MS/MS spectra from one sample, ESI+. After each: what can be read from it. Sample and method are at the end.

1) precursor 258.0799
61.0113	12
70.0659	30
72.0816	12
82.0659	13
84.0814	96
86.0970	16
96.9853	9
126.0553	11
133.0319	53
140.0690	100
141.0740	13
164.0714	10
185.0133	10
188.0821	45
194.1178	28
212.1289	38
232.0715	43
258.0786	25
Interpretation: Low-mass fragments fit 126.0553 C6H8NO2+, 86.0970 C5H12N+, 84.0814 C5H10N+, 82.0659 C5H8N+, 72.0816 C4H10N+, 70.0659 C4H8N+. Commonly read as 86.0970 (leucine or isoleucine immonium), 84.0814 (lysine or pipecolate immonium), 70.0659 (proline immonium), though other structures fit. RT = 2.3 min

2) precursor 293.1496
55.0550	5	C4H7+
56.0502	5	C3H6N+
70.0659	21	C4H8N+
72.0815	11	C4H10N+
81.0337	5	C5H5O+
82.0656	5	C5H8N+
84.0449	12	C4H6NO+
84.0814	53	C5H10N+
86.0970	10	C5H12N+
100.0759	4	C5H10NO+ (loss of C10H11NO3)
101.0600	10	C5H9O2+ (loss of C10H12N2O2)
102.0550	4	C4H8NO2+ (loss of C11H13NO2)
104.0529	4
110.0720	4
116.0707	5	C5H10NO2+ (loss of C10H11NO2)
120.0813	7	C8H10N+ (loss of C7H11NO4)
127.0389	6	C6H7O3+ (loss of C9H14N2O)
128.0709	4	C6H10NO2+ (loss of C9H11NO2)
129.1022	9	C6H13N2O+ (loss of C9H8O3)
130.0654	5	C9H8N+ (loss of C6H13NO4)
130.0865	13	C6H12NO2+ (loss of C9H9NO2)
133.0321	4
136.0760	14	C8H10NO+ (loss of C7H11NO3)
147.1123	4	C6H15N2O2+ (loss of C9H6O2)
156.0770	6
164.0704	6	C9H10NO2+ (loss of C6H11NO2)
165.0544	5	C9H9O3+ (loss of C6H12N2O)
176.0734	7
182.0810	8	C9H12NO3+ (loss of C6H9NO)
192.1207	4
193.0972	13	C10H13N2O2+ (loss of C5H8O2)
200.0910	5	C9H14NO4+ (loss of C6H7N)
247.1076	20	C13H15N2O3+ (loss of C2H6O)
248.0940	5
248.1281	4	C14H18NO3+ (loss of CH3NO)
293.1496	100	precursor
Interpretation: Tentative composition C15H21N2O4+. This ion alone may not settle the call. Confidence 0.77. RT = 0.5 min

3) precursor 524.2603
69.0707	9	C5H9+
70.0658	24	C4H8N+
84.0449	8	C4H6NO+
84.0813	13	C5H10N+
86.0969	98	C5H12N+
116.0709	7	C5H10NO2+
120.0809	17	C8H10N+
124.0756	8	C7H10NO+
127.0388	7	C6H7O3+
136.0759	7	C8H10NO+
140.0704	17	C7H10NO2+
152.0707	12	C8H10NO2+
166.0861	17	C9H12NO2+
168.0663	7	C8H10NO3+
169.1338	8	C9H17N2O+
182.0811	10	C9H12NO3+
187.1447	7	C9H19N2O2+
200.0917	17	C9H14NO4+
211.1444	23	C11H19N2O2+
221.1285	16	C12H17N2O2+
231.1128	7	C13H15N2O2+
239.1395	10	C12H19N2O3+
251.1393	16	C13H19N2O3+
253.1557	15	C13H21N2O3+
265.1542	100	C14H21N2O3+
279.1339	21	C14H19N2O4+
279.1704	17	C15H23N2O3+
281.1495	16	C14H21N2O4+
293.1487	32	C15H21N2O4+
295.1654	88	C15H23N2O4+
296.1683	8
313.1746	24
323.1599	22	C16H23N2O5+
444.2094	7
458.2302	31	C24H32N3O6+ (loss of CH6O3)
488.2386	7	C25H34N3O7+ (loss of 2 H2O)
Interpretation: Tentative composition C25H38N3O9+. This ion alone may not settle the call. Confidence 0.56. RT = 2.8 min

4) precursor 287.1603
70.0657	7	C4H8N+
84.0814	22	C5H10N+
86.0969	18	C5H12N+
100.0760	36	C5H10NO+ (loss of C8H13NO4)
107.0493	8	C7H7O+ (loss of C6H16N2O4)
111.0445	11	C6H7O2+ (loss of C7H16N2O3)
120.0816	5	C8H10N+ (loss of C5H13NO5)
123.0443	62	C7H7O2+ (loss of C6H16N2O3)
125.0598	14	C7H9O2+ (loss of C6H14N2O3)
130.0651	6	C9H8N+ (loss of C4H15NO5)
131.0855	23	C10H11+ (loss of C3H12N2O5)
140.0704	9	C7H10NO2+ (loss of C6H13NO3)
142.0497	14	C6H8NO3+ (loss of C7H15NO2)
142.0876	5
145.0649	9	C10H9O+ (loss of C3H14N2O4)
146.0811	55	C6H12NO3+ (loss of C7H11NO2)
148.0755	8	C9H10NO+ (loss of C4H13NO4)
149.0594	13	C9H9O2+ (loss of C4H14N2O3)
159.0805	55	C11H11O+ (loss of C2H12N2O4)
159.0924	8	C10H11N2+ (loss of C3H12O5)
161.0603	6	C10H9O2+ (loss of C3H14N2O3)
163.0752	55	C10H11O2+ (loss of C3H12N2O3)
177.0910	100	C11H13O2+ (loss of C2H10N2O3)
215.1249	37
259.1653	7	C12H23N2O4+ (loss of CO)
269.1167	9
Interpretation: Likely formula C13H22N2O5 ([M+H]+, ion C13H23N2O5+). This scan alone may not settle the call. Confidence 0.80. RT = 3.0 min.
Chance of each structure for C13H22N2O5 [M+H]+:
CCCCCC(=O)CCC(=O)NC(CC(N)=O)C(=O)O (in silico), p=0.13
none of these, p=0.87

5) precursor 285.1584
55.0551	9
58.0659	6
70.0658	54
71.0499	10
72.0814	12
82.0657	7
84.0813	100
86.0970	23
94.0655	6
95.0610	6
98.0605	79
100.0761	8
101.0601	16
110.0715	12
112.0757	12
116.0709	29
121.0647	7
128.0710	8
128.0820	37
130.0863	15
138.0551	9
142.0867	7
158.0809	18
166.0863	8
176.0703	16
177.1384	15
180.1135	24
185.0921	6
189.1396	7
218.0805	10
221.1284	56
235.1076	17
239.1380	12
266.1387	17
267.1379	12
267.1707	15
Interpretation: Low-mass fragments fit 142.0867 C7H12NO2+, 138.0551 C7H8NO2+, 130.0863 C6H12NO2+, 128.0710 C6H10NO2+, 116.0709 C5H10NO2+, 112.0757 C6H10NO+, 110.0715 C5H8N3+, 101.0601 C5H9O2+, 100.0761 C5H10NO+, 98.0605 C5H8NO+, 95.0610 C5H7N2+, 94.0655 C6H8N+, 86.0970 C5H12N+, 84.0813 C5H10N+, 82.0657 C5H8N+, 72.0814 C4H10N+, 71.0499 C4H7O+, 70.0658 C4H8N+, 58.0659 C3H8N+. Commonly read as 86.0970 (leucine or isoleucine immonium), 84.0813 (lysine or pipecolate immonium), 70.0658 (proline immonium), though other structures fit. Tentative formulas, best first: C17H21N2O2+ (score 0.09, explains 66%). RT = 0.5 min

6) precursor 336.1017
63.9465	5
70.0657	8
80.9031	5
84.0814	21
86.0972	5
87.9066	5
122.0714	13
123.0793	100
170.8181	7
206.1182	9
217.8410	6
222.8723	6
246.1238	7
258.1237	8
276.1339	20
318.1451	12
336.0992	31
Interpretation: Low-mass fragments fit 122.0714 C6H8N3+, 86.0972 C5H12N+, 84.0814 C5H10N+, 70.0657 C4H8N+. Commonly read as 84.0814 (lysine or pipecolate immonium), though other structures fit. Tentative formulas, best first: C15H18N3O4S+ (score 0.23, explains 67%). RT = 1.2 min

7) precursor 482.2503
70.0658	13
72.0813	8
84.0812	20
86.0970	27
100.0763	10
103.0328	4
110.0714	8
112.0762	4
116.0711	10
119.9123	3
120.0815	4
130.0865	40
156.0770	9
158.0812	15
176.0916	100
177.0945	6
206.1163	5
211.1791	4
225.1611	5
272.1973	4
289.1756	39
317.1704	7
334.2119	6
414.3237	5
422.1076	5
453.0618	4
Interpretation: Low-mass fragments fit 158.0812 C7H12NO3+, 156.0770 C6H10N3O2+, 130.0865 C6H12NO2+, 116.0711 C5H10NO2+, 110.0714 C5H8N3+, 100.0763 C5H10NO+, 86.0970 C5H12N+, 84.0812 C5H10N+, 72.0813 C4H10N+, 70.0658 C4H8N+. Commonly read as 86.0970 (leucine or isoleucine immonium), 84.0812 (lysine or pipecolate immonium), though other structures fit. RT = 2.9 min

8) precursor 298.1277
55.0552	14	C4H7+
70.0658	38	C4H8N+
72.0814	17	C4H10N+
84.0814	100	C5H10N+
85.0846	8
86.0971	22	C5H12N+
96.0447	9	C5H6NO+
96.0813	16	C6H10N+
101.0602	19	C5H9O2+ (loss of C9H11NO4)
110.0599	10	C6H8NO+ (loss of C8H12O5)
110.0716	7
112.0760	7	C6H10NO+ (loss of C8H10O5)
116.0708	13	C5H10NO2+ (loss of C9H10O4)
120.0810	26	C8H10N+ (loss of C6H10O6)
122.0715	29
126.0553	11	C6H8NO2+ (loss of C8H12O4)
130.0865	19	C6H12NO2+ (loss of C8H8O4)
131.0580	13
132.0804	7	C9H10N+ (loss of C5H10O6)
136.0619	25
136.0757	9	C8H10NO+ (loss of C6H10O5)
138.0552	10	C7H8NO2+ (loss of C7H12O4)
144.0806	7	C10H10N+ (loss of C4H10O6)
151.0861	7
164.0705	10	C9H10NO2+ (loss of C5H10O4)
164.1054	12
191.1177	8
195.1124	8
197.1289	11
223.1439	9
229.1297	10
234.1118	41	C13H16NO3+ (loss of CH2O2 + H2O)
251.1402	8
262.1078	22	C14H16NO4+ (loss of 2 H2O)
280.1174	47	C14H18NO5+ (loss of H2O)
281.1212	7
Interpretation: Likely formula C14H19NO6 ([M+H]+, ion C14H20NO6+). This scan alone may not settle the call. Confidence 0.87. RT = 0.6 min.
Chance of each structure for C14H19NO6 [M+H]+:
O=C(O)C(Cc1ccccc1)NCC(=O)C(O)C(O)CO, p=0.14
O=C(O)C(Cc1ccccc1)NCC1(O)OCC(O)C1O, p=0.11
none of these, p=0.75

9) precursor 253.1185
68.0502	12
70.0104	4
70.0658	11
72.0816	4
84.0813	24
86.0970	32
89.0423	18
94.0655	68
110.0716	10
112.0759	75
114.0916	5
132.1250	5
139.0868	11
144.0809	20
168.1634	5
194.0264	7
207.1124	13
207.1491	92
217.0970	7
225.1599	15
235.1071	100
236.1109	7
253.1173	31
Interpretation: Losses from the precursor: CH2O2 to 207.1124. Low-mass fragments fit 144.0809 C10H10N+, 139.0868 C7H11N2O+, 114.0916 C6H12NO+, 112.0759 C6H10NO+, 110.0716 C5H8N3+, 94.0655 C6H8N+, 86.0970 C5H12N+, 84.0813 C5H10N+, 70.0658 C4H8N+, 68.0502 C4H6N+. Commonly read as 86.0970 (leucine or isoleucine immonium), 84.0813 (lysine or pipecolate immonium), though other structures fit. RT = 2.8 min

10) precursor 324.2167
67.0551	15	C5H7+
69.0705	33	C5H9+
70.0661	22	C4H8N+
73.9112	12
79.0547	14	C6H7+
81.0704	47	C6H9+
84.0447	15	C4H6NO+
84.0813	59	C5H10N+
86.0969	100	C5H12N+
93.0704	19	C7H9+
95.0859	31	C7H11+
105.0705	18	C8H9+
107.0492	21	C7H7O+
107.0857	15	C8H11+
109.0654	18	C7H9O+
109.1018	24	C8H13+
109.8648	14
111.0800	14	C7H11O+
121.0646	16	C8H9O+
132.1017	49	C6H14NO2+ (loss of C12H16O2)
133.1015	42	C10H13+ (loss of C8H17NO4)
137.8723	14
147.1170	45	C11H15+ (loss of C7H15NO4)
178.0965	40
260.1760	21
288.1724	25	C18H24O3+•
306.1805	44
Interpretation: [M+H]+ of C18H29NO4; a weak lead is JA-L-Ile, CCC=CCC1C(=O)CCC1CC(=O)NC(C(=O)O)C(C)CC or something close to it. Confidence 0.55. RT = 3.4 min.
Chance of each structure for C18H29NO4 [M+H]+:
JA-L-Ile, CCC=CCC1C(=O)CCC1CC(=O)NC(C(=O)O)C(C)CC, p=0.55
CCC=CCC1C(=O)CCC1CC(=O)NC(CC(C)C)C(=O)O, p=0.24
none of these, p=0.21

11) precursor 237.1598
70.0658	3	C4H8N+ (loss of C9H13NO2)
72.0813	2	C4H10N+ (loss of C9H11NO2)
73.9855	2
84.0814	10	C5H10N+ (loss of C8H11NO2)
86.0968	3	C5H12N+ (loss of C8H9NO2)
86.9199	2
89.0425	5
101.0594	3	C5H9O2+ (loss of C8H12N2)
108.0448	2	C6H6NO+ (loss of C7H15NO)
108.0812	2	C7H10N+ (loss of C6H11NO2)
120.0813	5	C8H10N+ (loss of C5H11NO2)
131.0870	3
137.1071	4	C8H13N2+ (loss of C5H8O2)
138.0912	3	C8H12NO+ (loss of C5H9NO)
148.1126	4	C10H14N+ (loss of C3H7NO2)
164.1063	4	C10H14NO+ (loss of C3H7NO)
167.0349	2
191.1182	4	C11H15N2O+ (loss of C2H6O)
191.1554	11	C12H19N2+ (loss of CH2O2)
194.1174	16	C11H16NO2+ (loss of C2H5N)
237.1599	100	precursor
Interpretation: Likely formula C13H20N2O2 ([M+H]+, ion C13H21N2O2+). Confidence 0.77. RT = 2.3 min.
Chance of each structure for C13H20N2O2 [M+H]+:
CC(C)C(NCCc1cccc(N)c1)C(=O)O (in silico), p=0.17
3-methyl-2-(3-pyridin-3-ylpropylamino)butanoic acid, CC(C)C(NCCCc1cccnc1)C(=O)O, p=0.04
NCCCCCNC(=O)C(O)c1ccccc1 (in silico), p=0.03
none of these, p=0.76

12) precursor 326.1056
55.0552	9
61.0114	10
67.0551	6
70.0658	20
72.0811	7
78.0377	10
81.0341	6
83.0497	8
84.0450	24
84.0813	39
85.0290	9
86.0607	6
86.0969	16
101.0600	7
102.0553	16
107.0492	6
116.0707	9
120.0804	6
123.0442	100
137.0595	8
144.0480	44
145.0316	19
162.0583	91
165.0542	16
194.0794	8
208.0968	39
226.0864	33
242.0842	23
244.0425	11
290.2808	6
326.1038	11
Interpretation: Tentative formulas, best first: C15H20NO5S+ (score 0.81, explains 94%). If right, neutral C15H19NO5S, [M+H]+. Under C15H20NO5S+: main product ions: 244.0425 C13H10NO2S+, 242.0842 C11H16NO3S+, 226.0864 C14H12NO2+, 208.0968 C11H14NO3+, 165.0542 C9H9O3+, 162.0583 C6H12NO2S+, 145.0316 C6H9O2S+, 144.0480 C6H10NOS+, 137.0595 C8H9O2+, 123.0442 C7H7O2+, 120.0804 C8H10N+, 116.0707 C5H10NO2+, 107.0492 C7H7O+, 102.0553 C4H8NO2+, 101.0600 C5H9O2+, 86.0969 C5H12N+, 86.0607 C4H8NO+, 85.0290 C4H5O2+, 84.0813 C5H10N+, 84.0450 C4H6NO+, 83.0497 C5H7O+, 81.0341 C5H5O+, 78.0377 C2H8NS+, 72.0811 C4H10N+, 70.0658 C4H8N+, 67.0551 C5H7+, 61.0114 C2H5S+, 55.0552 C4H7+. RT = 3.0 min

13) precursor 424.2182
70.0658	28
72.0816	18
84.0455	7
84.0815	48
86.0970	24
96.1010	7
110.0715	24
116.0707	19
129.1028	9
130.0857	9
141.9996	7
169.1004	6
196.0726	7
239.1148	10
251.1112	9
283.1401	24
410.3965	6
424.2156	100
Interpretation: Low-mass fragments fit 129.1028 C6H13N2O+, 116.0707 C5H10NO2+, 110.0715 C5H8N3+, 86.0970 C5H12N+, 84.0815 C5H10N+, 72.0816 C4H10N+, 70.0658 C4H8N+. Commonly read as 110.0715 (histidine immonium), 86.0970 (leucine or isoleucine immonium), 84.0815 (lysine or pipecolate immonium), though other structures fit. Tentative formulas, best first: C19H30N5O6+ (score 0.09, explains 84%). RT = 2.2 min

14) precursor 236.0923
55.0550	24	C4H7+ (loss of C8H7NO4)
56.0502	7	C3H6N+ (loss of C9H8O4)
61.0113	9
70.0658	17	C4H8N+ (loss of C8H6O4)
72.0815	12	C4H10N+ (loss of C8H4O4)
74.0609	6	C3H8NO+ (loss of C9H6O3)
83.0497	13	C5H7O+ (loss of C7H7NO3)
84.0448	6	C4H6NO+ (loss of C8H8O3)
84.0813	61	C5H10N+ (loss of C7H4O4)
86.0970	11
98.0606	17	C5H8NO+ (loss of C7H6O3)
101.0602	42	C5H9O2+ (loss of C7H5NO2)
102.0556	9	C4H8NO2+ (loss of C8H6O2)
108.0449	11	C6H6NO+ (loss of C6H8O3)
119.0525	24
120.0810	22	C8H10N+ (loss of C4H4O4)
130.0862	8
133.0317	9
135.0917	35
136.0755	26	C8H10NO+ (loss of C4H4O3)
137.1073	6
142.0864	17
144.0810	6	C10H10N+ (loss of C2H4O4)
146.0968	8	C10H12N+ (loss of C2H2O4)
162.0918	9	C10H12NO+ (loss of C2H2O3)
165.1023	7
172.0759	8	C11H10NO+ (loss of CH2O2 + H2O)
174.0911	6	C11H12NO+ (loss of CH2O3)
176.0719	15
190.0866	66	C11H12NO2+ (loss of CH2O2)
200.0701	17	C12H10NO2+ (loss of 2 H2O)
208.0967	14	C11H14NO3+ (loss of CO)
218.0815	17	C12H12NO3+ (loss of H2O)
218.1392	6
219.1125	6
236.0918	100	precursor
Interpretation: Tentative composition C12H14NO4+. Confidence 0.87. RT = 0.5 min

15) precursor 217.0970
70.0658	9	C4H8N+ (loss of C8H5NO2)
84.0813	23
86.0971	10
143.0730	13	C10H9N+•
144.0806	20	C10H10N+ (loss of C2H3NO2)
147.0917	8	C9H11N2+ (loss of C3H2O2)
175.2167	6
177.0590	6
217.0973	100	precursor
Interpretation: The ion is C12H13N2O2+. Confidence 0.95. RT = 2.9 min

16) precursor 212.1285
55.0551	6	C4H7+ (loss of C7H11NO3)
59.9070	3
69.0706	8	C5H9+ (loss of C6H9NO3)
70.0659	12	C4H8N+ (loss of C7H10O3)
72.0815	11	C4H10N+ (loss of C7H8O3)
82.0657	5	C5H8N+ (loss of C6H10O3)
83.0120	3	C4H3O2+ (loss of C7H15NO)
84.0815	25	C5H10N+ (loss of C6H8O3)
85.0850	3
86.0969	26	C5H12N+ (loss of C6H6O3)
87.0448	5	C4H7O2+ (loss of C7H11NO)
89.0422	4
96.0450	4	C5H6NO+ (loss of C6H12O2)
100.0761	4	C5H10NO+ (loss of C6H8O2)
101.0602	9	C5H9O2+ (loss of C6H9NO)
106.1273	3
106.9975	3
110.0612	4
110.0718	6
112.0396	10	C5H6NO2+ (loss of C6H12O)
116.0712	3	C5H10NO2+ (loss of C6H8O)
126.0551	20	C6H8NO2+ (loss of C5H10O)
130.0865	4	C6H12NO2+ (loss of C5H6O)
138.0910	8	C8H12NO+ (loss of C3H6O2)
148.1121	8	C10H14N+ (loss of CH2O2 + H2O)
152.1069	4	C9H14NO+ (loss of C2H4O2)
166.0861	16	C9H12NO2+ (loss of C2H6O)
184.0970	7	C9H14NO3+ (loss of C2H4)
188.9243	12
193.9302	8
194.0450	4
194.0816	14
195.1142	5
212.1279	100	precursor
Interpretation: Tentative composition C11H18NO3+. Confidence 0.53. RT = 0.7 min

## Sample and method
Sample origin: Rattus norvegicus
Instrument: Q Exactive
Study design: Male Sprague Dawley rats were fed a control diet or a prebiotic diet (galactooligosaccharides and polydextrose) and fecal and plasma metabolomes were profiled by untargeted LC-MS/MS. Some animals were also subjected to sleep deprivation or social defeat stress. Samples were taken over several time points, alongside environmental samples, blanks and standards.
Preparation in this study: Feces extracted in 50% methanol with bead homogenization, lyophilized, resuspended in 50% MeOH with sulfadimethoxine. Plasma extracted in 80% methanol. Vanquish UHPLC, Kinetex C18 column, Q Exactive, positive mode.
Material: feces
Treatment: control diet
Method: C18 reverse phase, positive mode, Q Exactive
Extract: methanol-water methanol-water (1:1)
Latitude and longitude as deposited: 42.06 N, 87.67 W
Strain: Sprague Dawley
Time: time point 1
Data set: ONR Primary - Stool and Plasma
Keywords: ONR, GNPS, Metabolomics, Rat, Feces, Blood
